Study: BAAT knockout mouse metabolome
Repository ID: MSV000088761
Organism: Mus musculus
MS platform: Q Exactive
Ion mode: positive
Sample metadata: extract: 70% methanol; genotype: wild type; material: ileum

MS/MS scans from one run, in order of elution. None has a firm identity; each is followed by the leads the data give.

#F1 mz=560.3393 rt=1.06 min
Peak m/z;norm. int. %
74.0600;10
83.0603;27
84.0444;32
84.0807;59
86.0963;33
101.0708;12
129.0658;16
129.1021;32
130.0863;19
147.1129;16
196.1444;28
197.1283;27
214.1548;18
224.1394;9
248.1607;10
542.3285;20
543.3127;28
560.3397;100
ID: C24H46N7O8+; most likely C24H45N7O8 as [M+H]+. No structure assigned. Confidence 0.75.
Annotated peaks: 560.3397 C24H46N7O8+ (precursor); 543.3127 C24H43N6O8+ (loss of NH3); 542.3285 C24H44N7O7+ (loss of H2O); 224.1394 C11H18N3O2+; 214.1548 C10H20N3O2+; 197.1283 C10H17N2O2+; 196.1444 C10H18N3O+; 147.1129 C6H15N2O2+; 130.0863 C6H12NO2+; 129.1021 C6H13N2O+; 129.0658 C5H9N2O2+; 101.0708 C4H9N2O+; 86.0963 C5H12N+; 84.0807 C5H10N+; 84.0444 C4H6NO+; 83.0603 C4H7N2+; 74.0600 C3H8NO+

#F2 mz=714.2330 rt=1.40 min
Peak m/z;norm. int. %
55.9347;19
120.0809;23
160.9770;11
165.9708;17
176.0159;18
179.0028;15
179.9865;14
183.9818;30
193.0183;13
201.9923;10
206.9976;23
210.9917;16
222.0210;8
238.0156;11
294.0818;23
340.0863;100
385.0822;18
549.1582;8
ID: Fragments with one fitting formula: 120.0809 C8H10N+. Often a marker: 120.0809 (phenylalanine immonium); isomers are possible.

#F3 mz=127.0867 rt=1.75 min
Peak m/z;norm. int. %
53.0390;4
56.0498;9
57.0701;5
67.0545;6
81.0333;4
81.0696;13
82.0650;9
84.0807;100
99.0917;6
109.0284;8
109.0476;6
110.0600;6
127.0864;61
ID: C6H11N2O+; most likely C6H10N2O as [M+H]+. No structure assigned. Confidence 0.82.
Annotated peaks: 127.0864 C6H11N2O+ (precursor); 110.0600 C6H8NO+ (loss of NH3); 99.0917 C5H11N2+ (loss of CO); 84.0807 C5H10N+ (loss of HNCO); 82.0650 C5H8N+ (loss of CH3NO); 81.0333 C5H5O+ (loss of CH6N2); 67.0545 C5H7+ (loss of CH4N2O); 57.0701 C4H9+ (loss of C2H2N2O); 56.0498 C3H6N+ (loss of C3H5NO); 53.0390 C4H5+ (loss of C2H6N2O)
Structure candidates for C6H10N2O [M+H]+, most likely first: C=CC1NC(=O)NC1C (in silico), p=0.11; 5,6-dimethyl-3,4-dihydro-1H-pyrimidin-2-one, CC1=C(C)NC(=O)NC1, p=0.07; 4-ethyl-5,6-dihydro-1H-pyrimidin-2-one, CCC1=NC(=O)NCC1, p=0.05; 3,3a,4,5,6,6a-hexahydro-1H-cyclopenta[d]imidazol-2-one, O=C1NC2CCCC2N1, p=0.05; other, p=0.72

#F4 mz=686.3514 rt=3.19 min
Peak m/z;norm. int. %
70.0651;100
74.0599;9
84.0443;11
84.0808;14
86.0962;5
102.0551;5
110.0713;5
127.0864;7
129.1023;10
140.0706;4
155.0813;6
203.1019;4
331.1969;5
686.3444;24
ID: Fragments with one fitting formula: 155.0813 C7H11N2O2+, 129.1023 C6H13N2O+, 127.0864 C6H11N2O+, 86.0962 C5H12N+, 84.0808 C5H10N+, 84.0443 C4H6NO+, 74.0599 C3H8NO+, 70.0651 C4H8N+. Often a marker: 70.0651 (proline immonium); isomers are possible.

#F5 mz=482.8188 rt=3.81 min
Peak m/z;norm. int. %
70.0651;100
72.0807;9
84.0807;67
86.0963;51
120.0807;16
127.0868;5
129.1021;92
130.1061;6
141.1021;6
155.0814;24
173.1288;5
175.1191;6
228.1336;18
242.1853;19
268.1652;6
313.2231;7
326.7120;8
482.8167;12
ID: Fragments with one fitting formula: 173.1288 C8H17N2O2+, 155.0814 C7H11N2O2+, 141.1021 C7H13N2O+, 129.1021 C6H13N2O+, 127.0868 C6H11N2O+, 120.0807 C8H10N+, 86.0963 C5H12N+, 84.0807 C5H10N+, 72.0807 C4H10N+, 70.0651 C4H8N+. Often a marker: 120.0807 (phenylalanine immonium), 86.0963 (leucine or isoleucine immonium), 84.0807 (lysine or pipecolate immonium); isomers are possible.

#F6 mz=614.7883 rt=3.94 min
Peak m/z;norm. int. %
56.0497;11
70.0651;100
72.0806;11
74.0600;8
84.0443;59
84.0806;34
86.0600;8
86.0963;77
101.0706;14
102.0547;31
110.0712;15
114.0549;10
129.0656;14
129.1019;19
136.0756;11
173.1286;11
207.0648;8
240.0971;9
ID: Fragments with one fitting formula: 173.1286 C8H17N2O2+, 136.0756 C8H10NO+, 129.1019 C6H13N2O+, 129.0656 C5H9N2O2+, 114.0549 C5H8NO2+, 110.0712 C5H8N3+, 102.0547 C4H8NO2+, 101.0706 C4H9N2O+, 86.0963 C5H12N+, 86.0600 C4H8NO+, 84.0806 C5H10N+, 84.0443 C4H6NO+, 74.0600 C3H8NO+, 72.0806 C4H10N+, 70.0651 C4H8N+, 56.0497 C3H6N+. Often a marker: 110.0712 (histidine immonium), 86.0963 (leucine or isoleucine immonium), 84.0806 (lysine or pipecolate immonium); isomers are possible.

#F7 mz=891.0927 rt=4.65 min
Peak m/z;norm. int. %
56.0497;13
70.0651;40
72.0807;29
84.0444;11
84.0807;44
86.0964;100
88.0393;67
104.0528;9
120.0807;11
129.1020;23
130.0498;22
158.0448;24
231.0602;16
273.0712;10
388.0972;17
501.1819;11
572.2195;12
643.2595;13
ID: Fragments with one fitting formula: 158.0448 C6H8NO4+, 130.0498 C5H8NO3+, 129.1020 C6H13N2O+, 120.0807 C8H10N+, 88.0393 C3H6NO2+, 86.0964 C5H12N+, 84.0807 C5H10N+, 84.0444 C4H6NO+, 72.0807 C4H10N+, 70.0651 C4H8N+, 56.0497 C3H6N+. Often a marker: 86.0964 (leucine or isoleucine immonium), 84.0807 (lysine or pipecolate immonium), 70.0651 (proline immonium); isomers are possible.

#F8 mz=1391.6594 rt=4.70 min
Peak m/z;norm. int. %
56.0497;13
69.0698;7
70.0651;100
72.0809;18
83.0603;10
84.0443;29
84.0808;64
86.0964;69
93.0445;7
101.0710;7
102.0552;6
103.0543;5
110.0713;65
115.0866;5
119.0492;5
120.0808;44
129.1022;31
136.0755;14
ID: Fragments with one fitting formula: 136.0755 C8H10NO+, 129.1022 C6H13N2O+, 120.0808 C8H10N+, 115.0866 C5H11N2O+, 110.0713 C5H8N3+, 103.0543 C8H7+, 102.0552 C4H8NO2+, 101.0710 C4H9N2O+, 93.0445 C5H5N2+, 86.0964 C5H12N+, 84.0808 C5H10N+, 84.0443 C4H6NO+, 83.0603 C4H7N2+, 72.0809 C4H10N+, 70.0651 C4H8N+, 69.0698 C5H9+, 56.0497 C3H6N+. Often a marker: 120.0808 (phenylalanine immonium), 110.0713 (histidine immonium), 86.0964 (leucine or isoleucine immonium); isomers are possible.

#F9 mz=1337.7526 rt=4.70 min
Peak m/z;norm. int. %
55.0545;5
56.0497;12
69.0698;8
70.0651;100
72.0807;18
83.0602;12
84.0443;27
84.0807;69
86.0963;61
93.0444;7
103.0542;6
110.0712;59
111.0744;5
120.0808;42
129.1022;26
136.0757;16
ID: Fragments with one fitting formula: 136.0757 C8H10NO+, 129.1022 C6H13N2O+, 120.0808 C8H10N+, 110.0712 C5H8N3+, 103.0542 C8H7+, 93.0444 C5H5N2+, 86.0963 C5H12N+, 84.0807 C5H10N+, 84.0443 C4H6NO+, 83.0602 C4H7N2+, 72.0807 C4H10N+, 70.0651 C4H8N+, 69.0698 C5H9+, 56.0497 C3H6N+. Often a marker: 136.0757 (tyrosine immonium), 120.0808 (phenylalanine immonium), 110.0712 (histidine immonium); isomers are possible.

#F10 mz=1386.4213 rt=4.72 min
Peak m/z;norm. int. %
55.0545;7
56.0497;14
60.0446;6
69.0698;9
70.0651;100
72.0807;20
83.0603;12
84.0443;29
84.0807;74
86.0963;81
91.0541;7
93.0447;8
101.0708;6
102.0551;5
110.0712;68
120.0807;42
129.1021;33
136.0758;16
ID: Fragments with one fitting formula: 136.0758 C8H10NO+, 129.1021 C6H13N2O+, 120.0807 C8H10N+, 110.0712 C5H8N3+, 102.0551 C4H8NO2+, 101.0708 C4H9N2O+, 93.0447 C5H5N2+, 91.0541 C7H7+, 86.0963 C5H12N+, 84.0807 C5H10N+, 84.0443 C4H6NO+, 83.0603 C4H7N2+, 72.0807 C4H10N+, 70.0651 C4H8N+, 69.0698 C5H9+, 60.0446 C2H6NO+, 56.0497 C3H6N+, 55.0545 C4H7+. Often a marker: 136.0758 (tyrosine immonium), 120.0807 (phenylalanine immonium), 110.0712 (histidine immonium); isomers are possible.

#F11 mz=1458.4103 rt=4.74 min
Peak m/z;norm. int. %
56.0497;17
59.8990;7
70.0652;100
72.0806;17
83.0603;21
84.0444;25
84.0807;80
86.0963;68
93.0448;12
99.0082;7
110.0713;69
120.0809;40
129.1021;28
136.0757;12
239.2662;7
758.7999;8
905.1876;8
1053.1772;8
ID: Fragments with one fitting formula: 136.0757 C8H10NO+, 129.1021 C6H13N2O+, 120.0809 C8H10N+, 110.0713 C5H8N3+, 99.0082 C4H3O3+, 93.0448 C5H5N2+, 86.0963 C5H12N+, 84.0807 C5H10N+, 84.0444 C4H6NO+, 83.0603 C4H7N2+, 72.0806 C4H10N+, 70.0652 C4H8N+, 56.0497 C3H6N+. Often a marker: 120.0809 (phenylalanine immonium), 110.0713 (histidine immonium), 86.0963 (leucine or isoleucine immonium); isomers are possible.

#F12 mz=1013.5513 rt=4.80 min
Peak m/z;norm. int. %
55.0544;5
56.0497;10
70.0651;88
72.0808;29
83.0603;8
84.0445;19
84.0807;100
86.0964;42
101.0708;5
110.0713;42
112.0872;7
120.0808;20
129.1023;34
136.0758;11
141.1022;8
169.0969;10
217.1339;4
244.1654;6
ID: Fragments with one fitting formula: 169.0969 C8H13N2O2+, 141.1022 C7H13N2O+, 136.0758 C8H10NO+, 129.1023 C6H13N2O+, 120.0808 C8H10N+, 112.0872 C5H10N3+, 110.0713 C5H8N3+, 86.0964 C5H12N+, 84.0807 C5H10N+, 84.0445 C4H6NO+, 83.0603 C4H7N2+, 72.0808 C4H10N+, 70.0651 C4H8N+, 56.0497 C3H6N+, 55.0544 C4H7+. Often a marker: 120.0808 (phenylalanine immonium), 110.0713 (histidine immonium), 86.0964 (leucine or isoleucine immonium); isomers are possible.

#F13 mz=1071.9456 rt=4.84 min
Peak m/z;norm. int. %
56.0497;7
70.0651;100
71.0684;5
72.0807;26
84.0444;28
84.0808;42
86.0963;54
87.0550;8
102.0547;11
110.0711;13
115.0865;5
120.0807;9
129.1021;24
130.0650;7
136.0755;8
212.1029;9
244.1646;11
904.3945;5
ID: Fragments with one fitting formula: 136.0755 C8H10NO+, 130.0650 C9H8N+, 129.1021 C6H13N2O+, 120.0807 C8H10N+, 115.0865 C5H11N2O+, 110.0711 C5H8N3+, 102.0547 C4H8NO2+, 87.0550 C3H7N2O+, 86.0963 C5H12N+, 84.0808 C5H10N+, 84.0444 C4H6NO+, 72.0807 C4H10N+, 70.0651 C4H8N+, 56.0497 C3H6N+. Often a marker: 84.0808 (lysine or pipecolate immonium), 84.0444 (glutamate or glutamine fragment), 70.0651 (proline immonium); isomers are possible.

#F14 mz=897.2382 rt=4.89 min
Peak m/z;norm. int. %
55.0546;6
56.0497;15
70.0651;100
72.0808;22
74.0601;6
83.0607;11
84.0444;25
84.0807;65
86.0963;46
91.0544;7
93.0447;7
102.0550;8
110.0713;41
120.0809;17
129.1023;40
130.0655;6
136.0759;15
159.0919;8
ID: Fragments with one fitting formula: 159.0919 C10H11N2+, 136.0759 C8H10NO+, 130.0655 C9H8N+, 129.1023 C6H13N2O+, 120.0809 C8H10N+, 110.0713 C5H8N3+, 102.0550 C4H8NO2+, 93.0447 C5H5N2+, 91.0544 C7H7+, 86.0963 C5H12N+, 84.0807 C5H10N+, 84.0444 C4H6NO+, 83.0607 C4H7N2+, 74.0601 C3H8NO+, 72.0808 C4H10N+, 70.0651 C4H8N+, 56.0497 C3H6N+, 55.0546 C4H7+. Often a marker: 120.0809 (phenylalanine immonium), 110.0713 (histidine immonium), 86.0963 (leucine or isoleucine immonium); isomers are possible.

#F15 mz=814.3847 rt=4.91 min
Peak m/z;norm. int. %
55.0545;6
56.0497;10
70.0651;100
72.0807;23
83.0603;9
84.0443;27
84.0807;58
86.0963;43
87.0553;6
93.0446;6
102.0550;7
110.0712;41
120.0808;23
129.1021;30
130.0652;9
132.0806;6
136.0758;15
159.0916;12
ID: Fragments with one fitting formula: 159.0916 C10H11N2+, 136.0758 C8H10NO+, 132.0806 C9H10N+, 130.0652 C9H8N+, 129.1021 C6H13N2O+, 120.0808 C8H10N+, 110.0712 C5H8N3+, 102.0550 C4H8NO2+, 93.0446 C5H5N2+, 87.0553 C3H7N2O+, 86.0963 C5H12N+, 84.0807 C5H10N+, 84.0443 C4H6NO+, 83.0603 C4H7N2+, 72.0807 C4H10N+, 70.0651 C4H8N+, 56.0497 C3H6N+, 55.0545 C4H7+. Often a marker: 136.0758 (tyrosine immonium), 120.0808 (phenylalanine immonium), 110.0712 (histidine immonium); isomers are possible.
